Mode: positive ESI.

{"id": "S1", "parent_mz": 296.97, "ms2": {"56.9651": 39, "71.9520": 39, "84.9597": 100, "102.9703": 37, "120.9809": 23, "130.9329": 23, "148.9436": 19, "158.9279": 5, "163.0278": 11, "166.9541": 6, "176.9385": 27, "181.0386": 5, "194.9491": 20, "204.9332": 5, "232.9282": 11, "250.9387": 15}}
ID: Reads as inorganic or metal-containing ion. (p = 0.80). Observed at 34.9 min.

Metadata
Mass spectrometer: Q Exactive
This injection: method: MS/MS fragmentation, positive mode; material: metabolite standard mixture 2 (amino acids, organic acids, sugars, lactones, carnitine, choline); run type: standard
Data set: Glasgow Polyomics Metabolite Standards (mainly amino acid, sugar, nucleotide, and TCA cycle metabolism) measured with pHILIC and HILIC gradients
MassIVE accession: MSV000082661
